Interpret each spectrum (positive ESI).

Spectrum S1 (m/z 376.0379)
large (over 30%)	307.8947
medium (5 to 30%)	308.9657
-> Ion formula probably C15H17Cl3N3O2+. Much of the strong signal is not assigned to this ion. RT 56.3 min. CE 35.

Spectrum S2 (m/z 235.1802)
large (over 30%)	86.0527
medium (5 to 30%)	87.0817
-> Ion formula probably C14H23N2O+. Much of the strong signal is not assigned to this ion. RT 56.5 min. CE 35.

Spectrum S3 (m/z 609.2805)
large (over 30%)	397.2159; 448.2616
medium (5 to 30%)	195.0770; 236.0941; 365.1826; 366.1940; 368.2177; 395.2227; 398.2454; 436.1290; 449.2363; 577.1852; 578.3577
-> Tentatively Reserpine, COC(=O)C1C2CC3c4[nH]c5cc(OC)ccc5c4CCN3CC2CC(OC(=O)c2cc(OC)c(OC)c(OC)c2)C1OC (C33H40N2O9, [M+H]+). RT 56.5 min. CE 35.
Peak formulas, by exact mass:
195.0770 = C9H11N2O3+
395.2227 = C25H31O4+
448.2616 = C32H34NO+
Chance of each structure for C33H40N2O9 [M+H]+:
Reserpine, COC(=O)C1C2CC3c4[nH]c5cc(OC)ccc5c4CCN3CC2CC(OC(=O)c2cc(OC)c(OC)c(OC)c2)C1OC (56%)
Methoserpidine, COC(=O)C1C2CC3c4[nH]c5ccc(OC)cc5c4CCN3CC2CC(OC(=O)c2cc(OC)c(OC)c(OC)c2)C1OC (22%)
COC(=O)C1=C(OC)C(OC(=O)c2cc(OC)c(OC)c(OC)c2)CC2CN3CCC4c5ccc(OC)cc5NC4C3CC12 (3%)
other (19%)

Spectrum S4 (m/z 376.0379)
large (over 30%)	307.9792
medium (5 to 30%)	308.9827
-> Ion formula probably C15H17Cl3N3O2+. This scan alone may not settle the call. RT 56.5 min. CE 35.

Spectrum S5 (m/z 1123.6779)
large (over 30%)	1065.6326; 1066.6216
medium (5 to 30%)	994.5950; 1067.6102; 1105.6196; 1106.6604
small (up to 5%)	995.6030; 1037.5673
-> Tentatively Aureobasidin A, CCC(C)C1NC(=O)C2CCCN2C(=O)C(Cc2ccccc2)N(C)C(=O)C(Cc2ccccc2)NC(=O)C(C(C)C)N(C)C(=O)C(C(C)CC)OC(=O)C(C(C)(C)O)N(C)C(=O)C(CC(C)C)NC(=O)C(C(C)C)N(C)C1=O or a related isomer (C60H92N8O11, [M+Na]+). RT 56.5 min. CE 35.
Peak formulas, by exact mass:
1037.5673 = C54H78N8NaO11+ (C6H14 lost)
1066.6216 = C57H85N7NaO11+ (C3H7N lost)
1067.6102 = C56H84N8NaO11+ (C4H8 lost)
1106.6604 = C60H89N7NaO11+ (NH3 lost)
Chance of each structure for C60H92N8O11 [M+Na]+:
Aureobasidin A, CCC(C)C1NC(=O)C2CCCN2C(=O)C(Cc2ccccc2)N(C)C(=O)C(Cc2ccccc2)NC(=O)C(C(C)C)N(C)C(=O)C(C(C)CC)OC(=O)C(C(C)(C)O)N(C)C(=O)C(CC(C)C)NC(=O)C(C(C)C)N(C)C1=O (11%)
other (89%)

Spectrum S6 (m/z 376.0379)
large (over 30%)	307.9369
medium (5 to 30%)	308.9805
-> Ion formula probably C15H17Cl3N3O2+. This scan alone may not settle the call. Much of the strong signal is not assigned to this ion. RT 56.6 min. CE 35.

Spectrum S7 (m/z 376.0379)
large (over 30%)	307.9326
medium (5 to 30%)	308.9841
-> Ion formula probably C15H17Cl3N3O2+. This scan alone may not settle the call. Much of the strong signal is not assigned to this ion. RT 56.6 min. CE 35.

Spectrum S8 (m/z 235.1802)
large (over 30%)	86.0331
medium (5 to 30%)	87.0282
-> Ion formula probably C14H23N2O+. Much of the strong signal is not assigned to this ion. RT 56.6 min. CE 35.

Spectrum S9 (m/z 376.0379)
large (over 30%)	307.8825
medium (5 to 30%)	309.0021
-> Ion formula probably C15H17Cl3N3O2+. This scan alone may not settle the call. Much of the strong signal is not assigned to this ion. RT 56.6 min. CE 35.

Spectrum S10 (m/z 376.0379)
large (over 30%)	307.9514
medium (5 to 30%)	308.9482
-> Ion formula probably C15H17Cl3N3O2+. This scan alone may not settle the call. Much of the strong signal is not assigned to this ion. RT 56.6 min. CE 35.

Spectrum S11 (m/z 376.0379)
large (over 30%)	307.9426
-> Ion formula probably C15H17Cl3N3O2+. This scan alone may not settle the call. Much of the strong signal is not assigned to this ion. RT 56.7 min. CE 35.

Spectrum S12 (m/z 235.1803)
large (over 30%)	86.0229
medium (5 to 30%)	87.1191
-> Ion formula probably C14H23N2O+. Much of the strong signal is not assigned to this ion. RT 56.7 min. CE 35.

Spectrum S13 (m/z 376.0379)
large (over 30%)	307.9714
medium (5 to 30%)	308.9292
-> Ion formula probably C15H17Cl3N3O2+. This scan alone may not settle the call. Much of the strong signal is not assigned to this ion. RT 56.7 min. CE 35.

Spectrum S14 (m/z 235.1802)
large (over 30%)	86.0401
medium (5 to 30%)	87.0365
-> Ion formula probably C14H23N2O+. Much of the strong signal is not assigned to this ion. RT 56.7 min. CE 35.

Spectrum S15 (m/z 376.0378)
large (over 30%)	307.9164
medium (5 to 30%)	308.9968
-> Ion formula probably C15H17Cl3N3O2+. This scan alone may not settle the call. Much of the strong signal is not assigned to this ion. RT 56.7 min. CE 35.

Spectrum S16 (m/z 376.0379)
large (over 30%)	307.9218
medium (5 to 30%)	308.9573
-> Ion formula probably C15H17Cl3N3O2+. This scan alone may not settle the call. Much of the strong signal is not assigned to this ion. RT 56.7 min. CE 35.

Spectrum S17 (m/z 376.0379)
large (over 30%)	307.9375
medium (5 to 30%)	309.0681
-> Ion formula probably C15H17Cl3N3O2+. This scan alone may not settle the call. Much of the strong signal is not assigned to this ion. RT 56.8 min. CE 35.

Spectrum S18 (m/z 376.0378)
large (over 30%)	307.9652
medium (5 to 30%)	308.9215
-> Likely Prochloraz, CCCN(CCOc1c(Cl)cc(Cl)cc1Cl)C(=O)n1ccnc1 (C15H16Cl3N3O2, [M+H]+). This scan alone may not settle the call. RT 56.8 min. CE 35.
Chance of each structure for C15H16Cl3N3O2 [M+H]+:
Prochloraz, CCCN(CCOc1c(Cl)cc(Cl)cc1Cl)C(=O)n1ccnc1 (76%)
other (24%)

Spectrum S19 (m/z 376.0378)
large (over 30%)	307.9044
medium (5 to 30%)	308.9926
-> Ion formula probably C15H17Cl3N3O2+. This scan alone may not settle the call. Much of the strong signal is not assigned to this ion. RT 56.8 min. CE 35.

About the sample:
Species named by the depositors: Cucurbita maxima
MS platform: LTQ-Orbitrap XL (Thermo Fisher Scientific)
Sample: organism: Cucurbita maxima; treatment: boiled; isolate: KDRI2022_SE67_CM0001; tissue: fruit
Project: LC-MS analysis of boiled squash
